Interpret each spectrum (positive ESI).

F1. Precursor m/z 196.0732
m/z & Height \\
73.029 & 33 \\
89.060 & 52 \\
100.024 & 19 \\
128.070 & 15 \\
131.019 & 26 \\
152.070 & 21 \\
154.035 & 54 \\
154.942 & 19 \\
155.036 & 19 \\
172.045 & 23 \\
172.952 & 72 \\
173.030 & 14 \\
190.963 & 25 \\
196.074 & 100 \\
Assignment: Low-mass fragments fit 128.070 C6H10NO2+, 89.060 C4H9O2+, 73.029 C3H5O2+. No confident formula. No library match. Observed at 0.3 min.

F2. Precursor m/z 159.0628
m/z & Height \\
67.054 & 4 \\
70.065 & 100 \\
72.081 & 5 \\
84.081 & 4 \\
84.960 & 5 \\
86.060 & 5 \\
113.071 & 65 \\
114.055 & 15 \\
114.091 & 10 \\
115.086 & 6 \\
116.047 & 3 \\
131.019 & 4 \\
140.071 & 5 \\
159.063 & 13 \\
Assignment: Low-mass fragments fit 114.055 C5H8NO2+, 113.071 C5H9N2O+, 86.060 C4H8NO+. No confident formula. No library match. Observed at 0.3 min.

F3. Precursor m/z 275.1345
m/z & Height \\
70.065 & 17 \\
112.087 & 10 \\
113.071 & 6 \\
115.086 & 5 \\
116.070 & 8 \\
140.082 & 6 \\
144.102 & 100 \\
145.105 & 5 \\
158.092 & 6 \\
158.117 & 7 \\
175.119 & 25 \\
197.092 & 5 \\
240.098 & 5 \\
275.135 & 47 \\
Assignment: [M+H]+ of C10H18N4O5; probably 5-carbamimidamido-2-(3-carboxypropanoylamino)pentanoic acid, NC(N)=NCCCC(NC(=O)CCC(=O)O)C(=O)O or a near isomer. Likely class: Carboxylic acids and derivatives. Confidence 0.82. Observed at 0.3 min.
Peak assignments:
  70.065: C4H8N+
  112.087: C5H10N3+
  113.071: C5H9N2O+
  115.086: C5H11N2O+
  116.070: C5H10NO2+
  140.082: C6H10N3O+
  144.102: C7H14NO2+
  158.092: C6H12N3O2+
  158.117: C8H16NO2+
  175.119: C6H15N4O2+
  197.092: C9H13N2O3+
  240.098: C10H14N3O4+
  275.135: precursor
Structure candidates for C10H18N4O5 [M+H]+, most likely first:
  5-carbamimidamido-2-(3-carboxypropanoylamino)pentanoic acid, NC(N)=NCCCC(NC(=O)CCC(=O)O)C(=O)O (0.22)
  none of these (0.78)

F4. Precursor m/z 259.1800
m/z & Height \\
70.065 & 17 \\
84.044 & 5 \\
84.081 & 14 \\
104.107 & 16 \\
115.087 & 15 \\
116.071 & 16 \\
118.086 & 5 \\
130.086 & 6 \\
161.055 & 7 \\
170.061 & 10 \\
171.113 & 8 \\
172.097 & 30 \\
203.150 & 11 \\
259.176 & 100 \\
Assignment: Low-mass fragments fit 115.087 C5H11N2O+, 84.081 C5H10N+, 84.044 C4H6NO+, 70.065 C4H8N+. No confident formula. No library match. Observed at 0.3 min.

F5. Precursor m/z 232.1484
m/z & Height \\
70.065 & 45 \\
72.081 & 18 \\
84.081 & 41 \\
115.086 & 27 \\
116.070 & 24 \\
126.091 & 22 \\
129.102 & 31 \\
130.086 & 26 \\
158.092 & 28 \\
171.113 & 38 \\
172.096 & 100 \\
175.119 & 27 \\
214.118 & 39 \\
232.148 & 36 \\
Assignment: Low-mass fragments fit 126.091 C7H12NO+, 115.086 C5H11N2O+, 84.081 C5H10N+, 72.081 C4H10N+, 70.065 C4H8N+. No confident formula. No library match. Observed at 0.4 min.

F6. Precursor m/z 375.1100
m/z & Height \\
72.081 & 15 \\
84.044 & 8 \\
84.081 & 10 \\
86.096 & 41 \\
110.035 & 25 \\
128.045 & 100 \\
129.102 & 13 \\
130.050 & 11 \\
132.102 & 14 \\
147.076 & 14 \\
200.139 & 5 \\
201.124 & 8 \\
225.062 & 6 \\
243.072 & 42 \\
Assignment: Low-mass fragments fit 147.076 C5H11N2O3+, 132.102 C6H14NO2+, 130.050 C5H8NO3+, 129.102 C6H13N2O+, 110.035 C4H4N3O+, 86.096 C5H12N+, 84.081 C5H10N+, 84.044 C4H6NO+, 72.081 C4H10N+. No confident formula. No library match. Observed at 0.4 min.

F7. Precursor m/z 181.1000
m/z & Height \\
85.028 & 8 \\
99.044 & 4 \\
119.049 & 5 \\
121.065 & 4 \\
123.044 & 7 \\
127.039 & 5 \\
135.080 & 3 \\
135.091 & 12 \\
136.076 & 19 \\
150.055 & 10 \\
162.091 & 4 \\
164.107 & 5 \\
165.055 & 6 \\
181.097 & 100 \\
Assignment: No confident formula. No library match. Observed at 0.4 min.

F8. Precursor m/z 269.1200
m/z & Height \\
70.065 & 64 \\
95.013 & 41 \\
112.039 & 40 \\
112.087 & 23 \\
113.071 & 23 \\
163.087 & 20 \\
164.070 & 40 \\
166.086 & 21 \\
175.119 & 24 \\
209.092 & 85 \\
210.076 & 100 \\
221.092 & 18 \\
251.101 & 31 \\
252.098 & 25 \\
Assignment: Low-mass fragments fit 113.071 C5H9N2O+, 112.087 C5H10N3+, 112.039 C5H6NO2+, 95.013 C5H3O2+. No confident formula. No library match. Observed at 0.5 min.

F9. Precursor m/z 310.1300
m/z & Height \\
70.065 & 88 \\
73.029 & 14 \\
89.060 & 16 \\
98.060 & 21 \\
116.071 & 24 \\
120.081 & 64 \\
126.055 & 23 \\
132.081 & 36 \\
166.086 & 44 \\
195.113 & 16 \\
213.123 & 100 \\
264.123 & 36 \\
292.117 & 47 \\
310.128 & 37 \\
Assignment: Tentative composition C15H20NO6+. Confidence 0.80. Observed at 0.5 min.
Peak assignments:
  70.065: C4H8N+
  73.029: C3H5O2+
  89.060: C4H9O2+
  98.060: C5H8NO+
  116.071: C5H10NO2+
  120.081: C8H10N+
  126.055: C6H8NO2+
  132.081: C9H10N+
  166.086: C9H12NO2+
  264.123: C14H18NO4+
  292.117: C15H18NO5+
  310.128: precursor

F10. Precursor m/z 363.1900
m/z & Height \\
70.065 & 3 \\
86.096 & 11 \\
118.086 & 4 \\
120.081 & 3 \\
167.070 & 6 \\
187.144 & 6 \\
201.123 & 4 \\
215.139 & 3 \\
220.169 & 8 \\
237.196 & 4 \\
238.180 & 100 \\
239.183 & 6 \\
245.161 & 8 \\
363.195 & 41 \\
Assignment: Formula candidates: C19H27N2O5+, score 0.60. The first would be C19H26N2O5 as [M+H]+. If C19H27N2O5+: fragment formulas: 238.180 C14H24NO2+, 220.169 C14H22NO+, 201.123 C9H17N2O3+, 187.144 C9H19N2O2+, 167.070 C9H11O3+, 118.086 C5H12NO2+, 86.096 C5H12N+. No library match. Observed at 0.5 min.

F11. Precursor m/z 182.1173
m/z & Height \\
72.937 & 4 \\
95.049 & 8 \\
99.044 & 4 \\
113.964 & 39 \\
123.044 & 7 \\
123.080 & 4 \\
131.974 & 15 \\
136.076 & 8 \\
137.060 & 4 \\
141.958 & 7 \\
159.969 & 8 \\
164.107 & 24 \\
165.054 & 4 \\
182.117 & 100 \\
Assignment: Ion C10H16NO2+, likely [M+H]+ of C10H15NO2; structure open. Observed at 0.5 min.

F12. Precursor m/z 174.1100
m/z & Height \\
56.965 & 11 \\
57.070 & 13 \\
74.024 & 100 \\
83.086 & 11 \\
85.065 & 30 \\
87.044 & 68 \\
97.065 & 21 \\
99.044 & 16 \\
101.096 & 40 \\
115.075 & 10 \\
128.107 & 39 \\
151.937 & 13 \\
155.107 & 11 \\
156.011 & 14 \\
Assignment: No confident formula. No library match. Observed at 0.6 min.

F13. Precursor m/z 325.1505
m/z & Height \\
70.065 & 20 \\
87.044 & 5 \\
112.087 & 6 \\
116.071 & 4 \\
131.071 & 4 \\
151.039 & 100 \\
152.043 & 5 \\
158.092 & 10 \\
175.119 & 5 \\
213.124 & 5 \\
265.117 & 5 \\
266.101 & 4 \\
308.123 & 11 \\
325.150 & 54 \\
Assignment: [M+H]+ of C14H20N4O5; probably herdmanine G, COc1cc(C(=O)NC(CCCNC(=N)N)C(=O)O)ccc1O or a near isomer. Likely class: Carboxylic acids and derivatives. Confidence 0.77. Observed at 0.6 min.
Peak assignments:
  70.065: C4H8N+
  87.044: C4H7O2+
  112.087: C5H10N3+
  116.071: C5H10NO2+
  151.039: C8H7O3+
  158.092: C6H12N3O2+
  175.119: C6H15N4O2+
  213.124: C10H17N2O3+
  265.117: C13H17N2O4+
  308.123: C14H18N3O5+
  325.150: precursor
Structure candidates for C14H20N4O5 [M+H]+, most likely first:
  herdmanine G, COc1cc(C(=O)NC(CCCNC(=N)N)C(=O)O)ccc1O (0.19)
  COc1cc(C(=O)NC(=N)NCCCC(N)C(=O)O)ccc1O (0.06)
  none of these (0.75)

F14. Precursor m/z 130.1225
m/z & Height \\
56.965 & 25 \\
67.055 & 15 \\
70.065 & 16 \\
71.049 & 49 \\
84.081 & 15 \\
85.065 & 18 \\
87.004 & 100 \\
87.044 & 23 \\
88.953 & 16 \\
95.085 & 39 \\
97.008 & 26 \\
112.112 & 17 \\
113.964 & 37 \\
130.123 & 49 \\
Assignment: Ion C7H16NO+, likely [M+H]+ of C7H15NO; structure open. Some main peaks are unassigned, so the spectrum may be mixed. Observed at 0.7 min.

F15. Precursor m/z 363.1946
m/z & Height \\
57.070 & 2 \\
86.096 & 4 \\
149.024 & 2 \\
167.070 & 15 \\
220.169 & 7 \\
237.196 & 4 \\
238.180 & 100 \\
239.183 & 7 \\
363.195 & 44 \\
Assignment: Formula candidates: C16H31N2O5S+, score 0.45. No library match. Observed at 0.7 min.

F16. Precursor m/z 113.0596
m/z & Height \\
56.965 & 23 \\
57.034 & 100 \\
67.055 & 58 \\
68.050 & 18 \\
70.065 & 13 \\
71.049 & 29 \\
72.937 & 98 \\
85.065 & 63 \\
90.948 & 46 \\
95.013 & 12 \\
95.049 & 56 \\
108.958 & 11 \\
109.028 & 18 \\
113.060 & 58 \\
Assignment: The ion at 57.034 would be the monomer if this is a proton-bound dimer. Precursor loses H2O to 95.049, CO to 85.065, C2H2O to 71.049, CH2O2 to 67.055. Low-mass fragments fit 95.049 C6H7O+, 85.065 C5H9O+, 71.049 C4H7O+, 68.050 C4H6N+, 67.055 C5H7+, 57.034 C3H5O+. No confident formula. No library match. Observed at 0.9 min.

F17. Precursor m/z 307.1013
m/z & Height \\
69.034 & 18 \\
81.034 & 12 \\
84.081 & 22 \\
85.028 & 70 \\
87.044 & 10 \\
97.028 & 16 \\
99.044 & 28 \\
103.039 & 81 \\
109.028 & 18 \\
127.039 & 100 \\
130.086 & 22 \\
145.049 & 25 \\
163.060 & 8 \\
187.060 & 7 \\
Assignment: Precursor loses C6H10O5 to 145.049, C6H12O6 to 127.039. Low-mass fragments fit 103.039 C4H7O3+, 99.044 C5H7O2+, 97.028 C5H5O2+, 87.044 C4H7O2+, 85.028 C4H5O2+, 84.081 C5H10N+, 81.034 C5H5O+, 69.034 C4H5O+. No confident formula. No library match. Observed at 1.1 min.

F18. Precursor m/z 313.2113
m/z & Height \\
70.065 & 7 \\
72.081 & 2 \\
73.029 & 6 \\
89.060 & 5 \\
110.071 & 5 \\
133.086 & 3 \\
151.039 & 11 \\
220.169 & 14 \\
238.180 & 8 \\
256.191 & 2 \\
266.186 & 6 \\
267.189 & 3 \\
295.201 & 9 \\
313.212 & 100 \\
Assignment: Tentative composition C16H29N2O4+. Confidence 0.83. Observed at 1.1 min.
Peak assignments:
  70.065: C4H8N+
  72.081: C4H10N+
  73.029: C3H5O2+
  151.039: C8H7O3+
  220.169: C14H22NO+
  238.180: C14H24NO2+
  256.191: C14H26NO3+
  295.201: C16H27N2O3+
  313.212: precursor

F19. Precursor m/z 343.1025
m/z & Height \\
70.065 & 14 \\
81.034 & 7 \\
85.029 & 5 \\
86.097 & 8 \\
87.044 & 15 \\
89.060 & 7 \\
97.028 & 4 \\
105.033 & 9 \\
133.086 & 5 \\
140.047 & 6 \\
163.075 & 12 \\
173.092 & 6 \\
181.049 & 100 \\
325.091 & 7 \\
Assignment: Precursor loses C6H10O5 to 181.049. Low-mass fragments fit 173.092 C7H13N2O3+, 89.060 C4H9O2+, 87.044 C4H7O2+, 86.097 C5H12N+, 85.029 C4H5O2+, 81.034 C5H5O+, 70.065 C4H8N+. No confident formula. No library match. Observed at 1.3 min.

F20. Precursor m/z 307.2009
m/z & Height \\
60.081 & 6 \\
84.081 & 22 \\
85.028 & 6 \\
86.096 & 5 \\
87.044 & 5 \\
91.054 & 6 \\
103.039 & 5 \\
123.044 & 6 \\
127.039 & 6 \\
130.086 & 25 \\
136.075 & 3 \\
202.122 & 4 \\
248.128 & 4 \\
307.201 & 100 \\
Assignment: Ion C17H27N2O3+, likely [M]+ of C17H27N2O3; structure open. Confidence 0.75. Observed at 1.3 min.
Peak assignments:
  60.081: C3H10N+
  84.081: C5H10N+
  85.028: C4H5O2+
  86.096: C5H12N+
  87.044: C4H7O2+
  91.054: C7H7+
  103.039: C4H7O3+
  123.044: C7H7O2+
  127.039: C6H7O3+
  130.086: C6H12NO2+
  136.075: C8H10NO+
  202.122: C13H16NO+
  248.128: C14H18NO3+
  307.201: precursor
Structure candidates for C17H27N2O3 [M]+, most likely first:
  C[N+](C)(C)CCCCC(NC(=O)Cc1ccccc1)C(=O)O (in silico) (0.19)
  none of these (0.81)

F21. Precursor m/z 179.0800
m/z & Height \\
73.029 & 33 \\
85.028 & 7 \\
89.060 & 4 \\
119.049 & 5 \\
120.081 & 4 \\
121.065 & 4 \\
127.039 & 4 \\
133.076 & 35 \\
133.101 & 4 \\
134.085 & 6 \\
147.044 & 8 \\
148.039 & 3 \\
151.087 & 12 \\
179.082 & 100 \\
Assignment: Low-mass fragments fit 151.087 C8H11N2O+, 133.076 C8H9N2+, 121.065 C8H9O+, 120.081 C8H10N+, 89.060 C4H9O2+, 85.028 C4H5O2+, 73.029 C3H5O2+. No confident formula. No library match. Observed at 1.4 min.

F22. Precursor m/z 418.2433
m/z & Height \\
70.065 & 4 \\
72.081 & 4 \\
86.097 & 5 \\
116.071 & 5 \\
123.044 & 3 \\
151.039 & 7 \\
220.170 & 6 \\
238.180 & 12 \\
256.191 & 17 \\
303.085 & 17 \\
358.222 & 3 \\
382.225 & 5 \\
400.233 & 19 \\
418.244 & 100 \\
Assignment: Ion C20H36NO8+, likely [2M+NH4]+ of C10H16O4; structure open. Another ion of the same compound would help confirm this. Confidence 0.84. Observed at 1.5 min.
Peak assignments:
  70.065: C4H8N+
  72.081: C4H10N+
  86.097: C5H12N+
  116.071: C5H10NO2+
  123.044: C7H7O2+
  151.039: C8H7O3+
  220.170: C14H22NO+
  238.180: C14H24NO2+
  256.191: C14H26NO3+
  358.222: C18H32NO6+
  400.233: C20H34NO7+
  418.244: precursor

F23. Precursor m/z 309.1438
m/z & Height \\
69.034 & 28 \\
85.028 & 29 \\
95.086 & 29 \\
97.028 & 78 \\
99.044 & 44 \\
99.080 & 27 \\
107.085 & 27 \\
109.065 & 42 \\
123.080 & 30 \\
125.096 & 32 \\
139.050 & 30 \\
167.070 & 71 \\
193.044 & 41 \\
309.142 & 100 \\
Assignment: Formula candidates: C15H21N2O5+, score 0.55. The first would be C15H20N2O5 as [M+H]+. If C15H21N2O5+: peaks explained: 167.070 C9H11O3+, 139.050 C6H7N2O2+, 125.096 C8H13O+, 123.080 C8H11O+, 109.065 C7H9O+, 107.085 C8H11+, 99.080 C6H11O+, 99.044 C5H7O2+, 97.028 C5H5O2+, 95.086 C7H11+, 85.028 C4H5O2+, 69.034 C4H5O+. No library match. Observed at 2.3 min.

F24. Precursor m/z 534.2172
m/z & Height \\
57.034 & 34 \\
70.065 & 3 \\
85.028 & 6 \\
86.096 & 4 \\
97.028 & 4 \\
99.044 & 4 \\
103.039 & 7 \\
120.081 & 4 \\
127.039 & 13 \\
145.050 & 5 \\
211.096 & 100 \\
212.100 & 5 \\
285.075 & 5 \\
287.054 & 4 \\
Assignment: Ion C23H36NO13+, likely [M+NH4]+ of C23H32O13; structure open. Confidence 0.87. Observed at 2.3 min.
Peak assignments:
  57.034: C3H5O+
  85.028: C4H5O2+
  97.028: C5H5O2+
  103.039: C4H7O3+
  127.039: C6H7O3+
  145.050: C6H9O4+
  211.096: C11H15O4+
  285.075: C16H13O5+

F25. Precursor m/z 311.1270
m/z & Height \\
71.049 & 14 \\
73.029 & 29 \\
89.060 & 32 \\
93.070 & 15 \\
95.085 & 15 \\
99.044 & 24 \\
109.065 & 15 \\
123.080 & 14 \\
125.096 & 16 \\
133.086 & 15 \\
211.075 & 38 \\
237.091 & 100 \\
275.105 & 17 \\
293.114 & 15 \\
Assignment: Ion C19H19O4+, likely [M+H]+ of C19H18O4; structure open. Confidence 0.72. Observed at 2.3 min.
Peak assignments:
  71.049: C4H7O+
  73.029: C3H5O2+
  93.070: C7H9+
  95.085: C7H11+
  99.044: C5H7O2+
  109.065: C7H9O+
  123.080: C8H11O+
  125.096: C8H13O+
  211.075: C14H11O2+
  237.091: C16H13O2+
Structure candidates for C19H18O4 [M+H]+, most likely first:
  O=C1C=CCCc2ccc(O)c(c2)-c2cc(ccc2O)CC1O (0.04)
  O=C1Cc2ccc(O)c(c2)-c2cc(ccc2O)CCCC2OC12 (0.04)
  O=C1CCc2ccc(O)c(c2)-c2cc(ccc2O)CCC2OC12 (0.04)
  O=C1C=CC(O)Cc2ccc(O)c(c2)-c2cc(ccc2O)CC1 (0.03)
  none of these (0.85)

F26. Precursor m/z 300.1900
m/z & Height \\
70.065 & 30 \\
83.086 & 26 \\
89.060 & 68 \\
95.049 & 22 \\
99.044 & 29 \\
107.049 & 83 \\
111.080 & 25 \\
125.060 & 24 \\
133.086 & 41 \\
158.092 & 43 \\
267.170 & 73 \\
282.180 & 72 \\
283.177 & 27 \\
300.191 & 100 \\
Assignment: Precursor loses H2O to 282.180. Formula candidates: C14H26N3O4+, score 0.74. The first would be C14H25N3O4 as [M+H]+. If C14H26N3O4+: assigned ions: 282.180 C14H24N3O3+, 158.092 C6H12N3O2+, 125.060 C7H9O2+, 111.080 C7H11O+, 107.049 C7H7O+, 99.044 C5H7O2+, 95.049 C6H7O+, 83.086 C6H11+, 70.065 C4H8N+. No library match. Observed at 2.5 min.

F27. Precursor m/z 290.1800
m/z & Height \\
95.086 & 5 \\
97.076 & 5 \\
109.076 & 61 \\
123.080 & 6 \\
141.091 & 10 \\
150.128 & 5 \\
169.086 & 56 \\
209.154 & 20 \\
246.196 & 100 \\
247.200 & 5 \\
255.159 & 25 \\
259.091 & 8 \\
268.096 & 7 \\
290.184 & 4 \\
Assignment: Low-mass fragments fit 141.091 C8H13O2+. No confident formula. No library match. Observed at 2.5 min.

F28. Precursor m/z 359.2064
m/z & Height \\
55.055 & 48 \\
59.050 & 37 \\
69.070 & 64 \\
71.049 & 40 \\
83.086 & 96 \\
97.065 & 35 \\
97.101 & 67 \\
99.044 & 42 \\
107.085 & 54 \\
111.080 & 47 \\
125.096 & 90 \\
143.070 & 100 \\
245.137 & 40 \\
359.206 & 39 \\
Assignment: Ion C18H31O7+, likely [M+H]+ of C18H30O7; structure open. This scan alone may not settle the call. Confidence 0.73. Observed at 2.7 min.
Peak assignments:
  55.055: C4H7+
  59.050: C3H7O+
  69.070: C5H9+
  71.049: C4H7O+
  83.086: C6H11+
  97.065: C6H9O+
  97.101: C7H13+
  99.044: C5H7O2+
  107.085: C8H11+
  111.080: C7H11O+
  125.096: C8H13O+
  143.070: C7H11O3+
  245.137: C12H21O5+
  359.206: precursor

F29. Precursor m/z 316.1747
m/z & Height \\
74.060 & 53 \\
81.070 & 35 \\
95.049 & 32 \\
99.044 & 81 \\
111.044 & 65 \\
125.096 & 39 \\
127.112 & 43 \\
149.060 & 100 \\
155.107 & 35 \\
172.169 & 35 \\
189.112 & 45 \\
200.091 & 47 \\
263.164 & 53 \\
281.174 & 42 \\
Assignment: Ion C15H26NO6+, likely [M+H]+ of C15H25NO6; structure open. Confidence 0.82. Observed at 2.9 min.
Peak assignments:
  74.060: C3H8NO+
  81.070: C6H9+
  95.049: C6H7O+
  99.044: C5H7O2+
  111.044: C6H7O2+
  125.096: C8H13O+
  127.112: C8H15O+
  149.060: C9H9O2+
  155.107: C9H15O2+
  172.169: C10H22NO+
  189.112: C9H17O4+
  200.091: C9H14NO4+

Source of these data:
Source given for the study: environmental samples
MS platform: Q Exactive
Preparation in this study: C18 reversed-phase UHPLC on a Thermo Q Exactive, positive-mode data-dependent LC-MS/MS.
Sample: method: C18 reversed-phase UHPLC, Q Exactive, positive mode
Study: EMP 500 Metabolomics
MassIVE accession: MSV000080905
